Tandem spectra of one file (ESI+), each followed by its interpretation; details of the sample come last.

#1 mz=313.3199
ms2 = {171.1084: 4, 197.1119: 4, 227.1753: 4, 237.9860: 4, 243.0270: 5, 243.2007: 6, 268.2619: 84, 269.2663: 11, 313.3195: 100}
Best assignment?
Ion formula probably C19H41N2O+. Eluted at 5.3 min.
Structure candidates for C19H40N2O [M+H]+, most likely first: 42% N-[3-(dimethylamino)propyl]tetradecanamide, CCCCCCCCCCCCCC(=O)NCCCN(C)C; 58% other
Fragment ions: 268.2619 C17H34NO+ loss of C2H7N; 313.3195 C19H41N2O+ (precursor)

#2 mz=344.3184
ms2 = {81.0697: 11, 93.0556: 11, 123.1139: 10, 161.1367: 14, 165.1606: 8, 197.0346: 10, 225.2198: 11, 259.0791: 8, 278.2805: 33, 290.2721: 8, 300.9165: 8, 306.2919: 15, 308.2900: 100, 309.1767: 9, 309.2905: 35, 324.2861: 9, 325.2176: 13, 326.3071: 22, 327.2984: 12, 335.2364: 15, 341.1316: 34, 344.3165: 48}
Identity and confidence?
Composition C20H42NO3+; not identified further. This scan alone may not settle the call. Some main peaks are unassigned, so the spectrum may be mixed. Eluted at 5.4 min.

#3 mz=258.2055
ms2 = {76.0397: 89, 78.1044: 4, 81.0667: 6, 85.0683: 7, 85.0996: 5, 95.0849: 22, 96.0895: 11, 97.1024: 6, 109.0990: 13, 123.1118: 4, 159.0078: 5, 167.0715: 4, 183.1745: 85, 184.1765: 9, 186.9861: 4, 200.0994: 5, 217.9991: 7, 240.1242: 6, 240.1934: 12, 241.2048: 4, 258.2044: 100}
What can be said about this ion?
[M+H]+ of C14H27NO3; a weak lead is N-Lauroylglycine, CCCCCCCCCCCC(=O)NCC(=O)O or something close to it. This scan alone may not settle the call. Eluted at 5.4 min.
Structure candidates for C14H27NO3 [M+H]+, most likely first: 64% N-Lauroylglycine, CCCCCCCCCCCC(=O)NCC(=O)O; 36% other
Fragment ions: 76.0397 C2H6NO2+; 95.0849 C7H11+; 183.1745 C12H23O+ loss of C2H5NO2; 258.2044 C14H28NO3+ (precursor)

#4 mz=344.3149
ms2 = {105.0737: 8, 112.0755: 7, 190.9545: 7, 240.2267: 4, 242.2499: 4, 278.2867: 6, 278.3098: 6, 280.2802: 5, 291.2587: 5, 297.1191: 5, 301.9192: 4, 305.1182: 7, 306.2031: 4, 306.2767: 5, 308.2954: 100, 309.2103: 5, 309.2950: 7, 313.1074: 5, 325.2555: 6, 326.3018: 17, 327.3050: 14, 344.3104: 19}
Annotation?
Likely formula C20H41NO3 ([M+H]+, ion C20H42NO3+). This scan alone may not settle the call. Eluted at 5.4 min.
Fragment ions: 112.0755 C6H10NO+; 308.2954 C20H38NO+ loss of 2 H2O

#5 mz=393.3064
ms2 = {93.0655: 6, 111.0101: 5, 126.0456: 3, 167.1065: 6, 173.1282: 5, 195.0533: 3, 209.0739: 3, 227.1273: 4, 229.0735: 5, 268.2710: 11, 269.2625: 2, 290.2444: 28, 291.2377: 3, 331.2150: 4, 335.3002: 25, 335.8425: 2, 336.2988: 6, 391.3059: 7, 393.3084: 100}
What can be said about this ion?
Ion formula probably C21H42N2NaO3+. This scan alone may not settle the call. Eluted at 5.3 min.

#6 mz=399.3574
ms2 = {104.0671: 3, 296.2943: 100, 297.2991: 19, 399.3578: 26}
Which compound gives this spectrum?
[M+H]+ of C23H46N2O3; probably pendecamaine, CCCCCCCCCCCCCCCC(=O)NCCC[N+](C)(C)CC(=O)[O-] or a near isomer. This scan alone may not settle the call. Eluted at 5.8 min.
Structure candidates for C23H46N2O3 [M+H]+, most likely first: 76% pendecamaine, CCCCCCCCCCCCCCCC(=O)NCCC[N+](C)(C)CC(=O)[O-]; 24% other
Fragment ions: 296.2943 C19H38NO+; 399.3578 C23H47N2O3+ (precursor)

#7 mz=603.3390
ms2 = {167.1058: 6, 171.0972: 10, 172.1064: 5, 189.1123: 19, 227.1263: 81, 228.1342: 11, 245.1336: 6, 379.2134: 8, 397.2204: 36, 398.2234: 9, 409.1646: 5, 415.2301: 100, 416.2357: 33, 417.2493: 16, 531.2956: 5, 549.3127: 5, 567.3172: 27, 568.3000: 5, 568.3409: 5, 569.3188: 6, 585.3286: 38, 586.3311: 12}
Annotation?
Ion formula probably C30H51O12+. Eluted at 5.3 min.
Fragment ions: 167.1058 C10H15O2+; 189.1123 C9H17O4+; 227.1263 C12H19O4+; 245.1336 C19H17+; 379.2134 C21H31O6+; 397.2204 C21H33O7+; 415.2301 C21H35O8+; 417.2493 C21H37O8+; 531.2956 C30H43O8+ loss of H8O4; 567.3172 C30H47O10+ loss of 2 H2O; 585.3286 C30H49O11+ loss of H2O

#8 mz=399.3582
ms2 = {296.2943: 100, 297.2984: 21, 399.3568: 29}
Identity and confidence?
[M+H]+ of C23H46N2O3; probably pendecamaine, CCCCCCCCCCCCCCCC(=O)NCCC[N+](C)(C)CC(=O)[O-] or a near isomer. Likely class: Carboxylic acids and derivatives. Eluted at 5.8 min.
Structure candidates for C23H46N2O3 [M+H]+, most likely first: 80% pendecamaine, CCCCCCCCCCCCCCCC(=O)NCCC[N+](C)(C)CC(=O)[O-]; 20% other
Fragment ions: 296.2943 C19H38NO+; 399.3568 C23H47N2O3+ (precursor)

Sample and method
Organism: Homo sapiens
Mass spectrometer: maXis
Preparation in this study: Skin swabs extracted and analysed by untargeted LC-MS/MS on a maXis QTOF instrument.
Sample metadata: clinical group: healthy; material: skin swab
Data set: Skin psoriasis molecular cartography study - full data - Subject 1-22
